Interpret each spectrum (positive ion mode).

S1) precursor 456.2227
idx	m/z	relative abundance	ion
1	283.1326	48
2	301.1433	52
3	315.1225	50
4	329.1383	53	C19H21O5+
5	343.1538	74	C20H23O5+
6	347.1488	49	C19H23O6+
7	361.1270	56
8	361.1646	76	C20H25O6+ loss of C2H9NO3
9	371.1489	54	C21H23O6+ loss of CH11NO3
10	389.1593	94	C21H25O7+ loss of CH9NO2
11	403.1737	60
12	407.1315	55
13	407.1703	72	C21H27O8+ loss of CH7NO
14	421.1891	100
Which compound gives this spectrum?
Ion C22H34NO9+, likely [M+NH4]+ of C22H30O9; structure open. Elutes at 6.9 min.

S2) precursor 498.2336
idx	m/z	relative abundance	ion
1	311.1275	42
2	325.1436	48
3	343.1541	55
4	357.1694	49	C21H25O5+
5	371.1490	52	C21H23O6+
6	385.1643	72	C22H25O6+
7	389.1608	41	C21H25O7+
8	403.1808	59
9	413.1565	50
10	417.1956	42
11	431.1714	81	C23H27O8+ loss of CH9NO2
12	445.1805	54
13	449.1869	58
14	463.1986	100
Which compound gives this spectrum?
Ion formula probably C24H36NO10+. Elutes at 6.9 min.

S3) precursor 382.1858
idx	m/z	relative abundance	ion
1	95.0856	35	C7H11+
2	262.1438	32	C15H20NO3+
3	276.1595	34	C16H22NO3+
4	287.1274	51	C17H19O4+ loss of C2H9NO3
5	301.1429	37	C18H21O4+ loss of CH7NO3
6	305.1378	38	C17H21O5+ loss of C2H7NO2
7	315.1219	33
8	319.1534	49	C18H23O5+ loss of CH5NO2
9	329.1745	33
10	333.1326	49
11	347.1480	81
12	347.1854	61
13	365.1587	100
14	365.1968	34
What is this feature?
Ion formula C19H28NO7+; adduct and structure open. Elutes at 6.9 min.

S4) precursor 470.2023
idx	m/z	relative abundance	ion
1	315.1226	63
2	343.1171	61	C19H19O6+
3	343.1546	63	C20H23O5+
4	357.1326	65
5	357.1703	62	C21H25O5+
6	375.1433	94	C20H23O7+ loss of C2H9NO3
7	375.1818	59	C21H27O6+ loss of CH5NO4
8	403.1376	74
9	403.1762	69
10	417.1942	64
11	421.1416	100
12	435.1614	82
13	435.2035	88
14	453.1641	54
Which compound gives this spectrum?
Ion C22H32NO10+, likely [M+NH4]+ of C22H28O10; structure open. Elutes at 7.0 min.

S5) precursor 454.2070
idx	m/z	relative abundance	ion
1	299.1280	51
2	313.1437	47	C19H21O4+
3	327.1227	41	C19H19O5+
4	341.1386	56	C20H21O5+
5	345.1331	37	C19H21O6+
6	359.1491	77	C20H23O6+ loss of C2H9NO3
7	373.1649	41	C21H25O6+ loss of CH7NO3
8	377.1593	45	C20H25O7+ loss of C2H7NO2
9	387.1442	62	C21H23O7+ loss of CH9NO2
10	391.1760	48	C21H27O7+ loss of CH5NO2
11	401.1582	40
12	405.1547	75	C21H25O8+ loss of CH7NO
13	419.1658	100
14	437.1794	84
Identity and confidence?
Ion C22H32NO9+, likely [M+NH4]+ of C22H28O9; structure open. Elutes at 6.7 min.

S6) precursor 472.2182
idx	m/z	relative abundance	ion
1	285.1123	49
2	299.1280	61
3	317.1384	54
4	327.1227	51	C19H19O5+
5	331.1545	50	C19H23O5+
6	345.1332	65	C19H21O6+
7	359.1492	80	C20H23O6+
8	363.1441	47	C19H23O7+
9	373.1276	42	C20H21O7+ loss of C2H13NO3
10	377.1599	89	C20H25O7+ loss of C2H9NO3
11	387.1409	54
12	405.1529	100
13	423.1668	92
14	437.1804	95	C22H29O9+ loss of H2O + NH3
Which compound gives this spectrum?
Ion C22H34NO10+, likely [M+NH4]+ of C22H30O10; structure open. Elutes at 6.9 min.

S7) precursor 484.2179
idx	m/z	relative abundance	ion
1	283.1326	51
2	311.1274	55
3	329.1384	62
4	339.1225	49	C20H19O5+
5	343.1540	56	C20H23O5+
6	357.1329	65	C20H21O6+
7	371.1485	86	C21H23O6+
8	375.1434	57	C20H23O7+
9	389.1584	100
10	403.1780	55
11	417.1479	88
12	431.1592	48
13	435.1624	100
14	449.1749	81
Best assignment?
Ion formula C23H34NO10+; adduct and structure open. This scan alone may not settle the call. Elutes at 7.1 min.

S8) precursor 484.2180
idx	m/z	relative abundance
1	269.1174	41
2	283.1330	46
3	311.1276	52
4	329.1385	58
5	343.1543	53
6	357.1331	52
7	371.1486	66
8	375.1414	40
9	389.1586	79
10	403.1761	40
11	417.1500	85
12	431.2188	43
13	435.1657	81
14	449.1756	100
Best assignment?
Ion formula C23H34NO10+; adduct and structure open. Elutes at 6.8 min.

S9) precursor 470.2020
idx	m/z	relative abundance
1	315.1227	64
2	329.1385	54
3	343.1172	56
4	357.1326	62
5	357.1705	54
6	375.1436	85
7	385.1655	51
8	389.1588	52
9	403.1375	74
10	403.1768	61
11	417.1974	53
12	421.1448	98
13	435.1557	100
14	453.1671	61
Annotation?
Ion C22H32NO10+, likely [M+NH4]+ of C22H28O10; structure open. Elutes at 6.7 min.

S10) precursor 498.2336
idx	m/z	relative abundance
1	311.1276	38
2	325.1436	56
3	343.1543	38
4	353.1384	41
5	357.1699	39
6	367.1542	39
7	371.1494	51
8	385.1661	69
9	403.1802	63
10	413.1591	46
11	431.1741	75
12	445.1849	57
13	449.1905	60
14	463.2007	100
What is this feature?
Ion formula probably C24H36NO10+. Elutes at 6.7 min.

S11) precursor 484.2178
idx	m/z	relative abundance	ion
1	200.1284	41	C10H18NO3+
2	311.1277	44
3	329.1381	48
4	343.1544	52	C20H23O5+
5	357.1333	50	C20H21O6+
6	371.1490	62	C21H23O6+
7	375.1438	41	C20H23O7+
8	389.1595	77	C21H25O7+ loss of C2H9NO3
9	403.1774	39
10	417.1523	81
11	431.1613	45
12	435.1663	73	C22H27O9+ loss of CH7NO
13	449.1780	100
14	467.1918	49	C23H31O10+ loss of NH3
Annotation?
Ion formula C23H34NO10+; adduct and structure open. Elutes at 6.7 min.

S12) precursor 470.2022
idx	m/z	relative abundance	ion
1	297.1121	39
2	315.1225	40
3	329.1382	46	C19H21O5+
4	343.1172	41	C19H19O6+
5	343.1540	41	C20H23O5+
6	357.1324	53
7	357.1704	40	C21H25O5+
8	375.1434	68	C20H23O7+ loss of C2H9NO3
9	385.1658	41
10	403.1378	57
11	403.1764	46
12	421.1431	70
13	435.1562	100
14	453.1679	43
Which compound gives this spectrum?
Ion formula C22H32NO10+; adduct and structure open. Elutes at 6.8 min.

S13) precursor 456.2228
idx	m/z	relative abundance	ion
1	199.1119	66	C14H15O+
2	227.1072	62	C15H15O2+
3	269.1173	54
4	287.1277	66
5	301.1436	63
6	311.1278	54	C19H19O4+
7	329.1387	74	C19H21O5+
8	343.1539	66	C20H23O5+
9	357.1332	52	C20H21O6+ loss of C2H13NO3
10	361.1650	88	C20H25O6+ loss of C2H9NO3
11	389.1596	91	C21H25O7+ loss of CH9NO2
12	403.1729	56
13	407.1707	86	C21H27O8+ loss of CH7NO
14	421.1878	100
Which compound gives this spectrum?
Ion C22H34NO9+, likely [M+NH4]+ of C22H30O9; structure open. Elutes at 7.1 min.

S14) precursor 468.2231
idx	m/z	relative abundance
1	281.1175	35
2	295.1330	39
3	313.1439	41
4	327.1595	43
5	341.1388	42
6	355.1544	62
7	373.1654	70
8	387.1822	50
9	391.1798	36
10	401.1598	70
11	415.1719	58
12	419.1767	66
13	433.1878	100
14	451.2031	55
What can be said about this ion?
Ion C23H34NO9+, likely [M+NH4]+ of C23H30O9; structure open. Elutes at 6.8 min.

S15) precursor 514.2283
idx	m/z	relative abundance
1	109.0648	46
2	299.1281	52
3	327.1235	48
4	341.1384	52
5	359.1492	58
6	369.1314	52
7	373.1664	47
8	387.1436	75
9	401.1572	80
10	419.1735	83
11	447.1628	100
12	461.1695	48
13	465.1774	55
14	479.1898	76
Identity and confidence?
Ion C24H36NO11+, likely [M+NH4]+ of C24H32O11; structure open. Elutes at 6.7 min.

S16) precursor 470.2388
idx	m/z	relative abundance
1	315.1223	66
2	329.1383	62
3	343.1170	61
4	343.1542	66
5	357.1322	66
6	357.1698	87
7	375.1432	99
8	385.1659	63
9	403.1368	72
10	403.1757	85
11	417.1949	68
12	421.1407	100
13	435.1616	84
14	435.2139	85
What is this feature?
Ion C23H36NO9+, likely [M+NH4]+ of C23H32O9; structure open. Some main peaks are unassigned, so the spectrum may be mixed. Elutes at 7.0 min.

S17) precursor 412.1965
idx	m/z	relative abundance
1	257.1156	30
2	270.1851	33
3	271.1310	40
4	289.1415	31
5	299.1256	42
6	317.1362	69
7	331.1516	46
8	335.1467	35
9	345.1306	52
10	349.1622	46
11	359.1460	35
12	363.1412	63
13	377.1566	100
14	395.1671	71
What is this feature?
Ion formula C20H30NO8+; adduct and structure open. This ion alone may not settle the call. Elutes at 6.7 min.

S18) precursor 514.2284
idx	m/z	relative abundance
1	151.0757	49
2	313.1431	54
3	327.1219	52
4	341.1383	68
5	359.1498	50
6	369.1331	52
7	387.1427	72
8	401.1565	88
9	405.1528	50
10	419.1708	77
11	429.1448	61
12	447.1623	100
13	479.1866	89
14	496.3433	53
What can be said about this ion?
Ion formula C24H36NO11+; adduct and structure open. Elutes at 6.9 min.

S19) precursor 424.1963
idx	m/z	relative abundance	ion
1	241.1224	32	C16H17O2+
2	283.1328	44	C18H19O3+
3	301.1437	39	C18H21O4+
4	311.1277	42	C19H19O4+
5	315.1595	35	C19H23O4+
6	329.1385	64	C19H21O5+ loss of C2H9NO3
7	343.1539	48	C20H23O5+ loss of CH7NO3
8	347.1489	34	C19H23O6+ loss of C2H7NO2
9	357.1328	46	C20H21O6+ loss of CH9NO2
10	361.1645	61	C20H25O6+ loss of CH5NO2
11	375.1438	67	C20H23O7+ loss of CH7NO
12	389.1587	100
13	389.1980	48
14	407.1699	97	C21H27O8+ loss of NH3
Which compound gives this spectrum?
Ion C21H30NO8+, likely [M+NH4]+ of C21H26O8; structure open. Elutes at 6.8 min.

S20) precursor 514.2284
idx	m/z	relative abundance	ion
1	109.0648	22	C7H9O+
2	135.0805	18	C9H11O+
3	216.1748	46	C15H22N+
4	327.1231	20
5	341.1388	20
6	359.1499	21
7	387.1445	22	C21H23O7+
8	401.1565	20
9	419.1691	24
10	447.1595	28
11	465.1750	28	C23H29O10+ loss of CH7NO
12	478.3318	22
13	479.1867	33
14	496.3425	100
What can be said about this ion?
Ion formula C24H36NO11+; adduct and structure open. Elutes at 7.0 min.

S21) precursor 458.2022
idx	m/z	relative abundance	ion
1	135.0805	48	C9H11O+
2	191.1066	63	C12H15O2+
3	209.1169	79	C12H17O3+
4	285.1121	58
5	303.1227	60
6	317.1382	55	C18H21O5+
7	331.1173	73	C18H19O6+
8	345.1330	76	C19H21O6+
9	349.1283	60	C18H21O7+
10	363.1437	88	C19H23O7+ loss of C2H9NO3
11	391.1384	98	C20H23O8+ loss of CH9NO2
12	409.1465	97
13	423.1602	100
14	441.1741	49
Identity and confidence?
Ion C21H32NO10+, likely [M+NH4]+ of C21H28O10; structure open. Elutes at 6.7 min.

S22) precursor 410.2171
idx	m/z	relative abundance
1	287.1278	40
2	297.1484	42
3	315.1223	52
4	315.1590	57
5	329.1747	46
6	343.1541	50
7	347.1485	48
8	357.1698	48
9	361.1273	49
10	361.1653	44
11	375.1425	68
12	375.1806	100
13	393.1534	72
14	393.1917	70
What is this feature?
Precursor loses NH3 to 393.1917, H2O + NH3 to 375.1806. Formula: undetermined. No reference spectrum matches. Elutes at 6.9 min.

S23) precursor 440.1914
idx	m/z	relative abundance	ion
1	327.1595	52	C20H23O4+
2	345.1331	71	C19H21O6+ loss of C2H9NO3
3	345.1699	58	C20H25O5+ loss of CH5NO4
4	359.1483	49	C20H23O6+ loss of CH7NO3
5	359.1861	59
6	363.1434	58	C19H23O7+ loss of C2H7NO2
7	373.1273	57
8	373.1657	58
9	377.1591	61	C20H25O7+ loss of CH5NO2
10	387.1805	70
11	391.1383	76	C20H23O8+ loss of CH7NO
12	405.1526	97
13	405.1921	100
14	423.1642	83
Identity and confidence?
Ion C21H30NO9+, likely [M+NH4]+ of C21H26O9; structure open. Elutes at 6.6 min.

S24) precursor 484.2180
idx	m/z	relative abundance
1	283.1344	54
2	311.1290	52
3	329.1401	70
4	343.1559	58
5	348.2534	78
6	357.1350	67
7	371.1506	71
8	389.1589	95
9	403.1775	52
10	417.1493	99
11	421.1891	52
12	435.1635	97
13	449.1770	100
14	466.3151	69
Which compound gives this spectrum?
Ion formula C23H34NO10+; adduct and structure open. Elutes at 7.0 min.

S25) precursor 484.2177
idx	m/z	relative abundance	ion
1	311.1278	47
2	325.1435	40	C20H21O4+
3	329.1389	49
4	343.1543	48	C20H23O5+
5	357.1331	45	C20H21O6+
6	371.1491	70	C21H23O6+
7	375.1439	41	C20H23O7+
8	389.1601	70	C21H25O7+ loss of C2H9NO3
9	403.1752	52	C22H27O7+ loss of CH7NO3
10	417.1528	81
11	431.1592	49
12	435.1664	66	C22H27O9+ loss of CH7NO
13	449.1768	100
14	467.1924	41	C23H31O10+ loss of NH3
Best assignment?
Ion C23H34NO10+, likely [M+NH4]+ of C23H30O10; structure open. Elutes at 6.6 min.

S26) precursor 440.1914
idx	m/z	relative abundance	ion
1	327.1595	31	C20H23O4+
2	345.1328	35	C19H21O6+ loss of C2H9NO3
3	345.1704	31	C20H25O5+ loss of CH5NO4
4	359.1861	28
5	373.1274	27
6	373.1659	31
7	377.1591	25	C20H25O7+ loss of CH5NO2
8	387.1809	30
9	391.1383	37	C20H23O8+ loss of CH7NO
10	405.1526	39
11	405.1920	59
12	408.2309	100
13	423.1552	35
14	423.2045	27
Annotation?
Ion C21H30NO9+, likely [M+NH4]+ of C21H26O9; structure open. Elutes at 6.7 min.

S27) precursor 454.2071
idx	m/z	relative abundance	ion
1	299.1278	64
2	313.1434	55	C19H21O4+
3	327.1222	51	C19H19O5+
4	341.1384	66	C20H21O5+
5	341.1755	54	C21H25O4+
6	359.1486	92	C20H23O6+ loss of C2H9NO3
7	377.1594	48	C20H25O7+ loss of C2H7NO2
8	387.1429	81
9	391.1734	56
10	401.1966	50
11	405.1527	92
12	419.1691	100
13	419.2094	67
14	437.1774	75
Annotation?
Ion C22H32NO9+, likely [M+NH4]+ of C22H28O9; structure open. Elutes at 7.0 min.

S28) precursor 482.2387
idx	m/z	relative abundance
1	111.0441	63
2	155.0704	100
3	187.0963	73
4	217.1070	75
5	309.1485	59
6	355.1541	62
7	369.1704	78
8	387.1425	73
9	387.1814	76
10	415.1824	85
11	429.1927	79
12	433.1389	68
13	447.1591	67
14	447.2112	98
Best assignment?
Ion C24H36NO9+, likely [M+NH4]+ of C24H32O9; structure open. Elutes at 7.1 min.

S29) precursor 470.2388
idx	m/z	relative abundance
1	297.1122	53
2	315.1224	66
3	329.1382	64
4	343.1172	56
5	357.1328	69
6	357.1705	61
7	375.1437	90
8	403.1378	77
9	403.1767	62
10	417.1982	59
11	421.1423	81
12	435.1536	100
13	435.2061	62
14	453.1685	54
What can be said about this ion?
Ion C23H36NO9+, likely [M+NH4]+ of C23H32O9; structure open. Some main peaks are unassigned, so the spectrum may be mixed. Elutes at 6.8 min.

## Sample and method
Source given for the study: Ocean Environmental Samples
MS platform: Q Exactive
Sample metadata: method: Q Exactive LC-MS
Title: 220420 PlumesBlooms EnvMetabOrbi
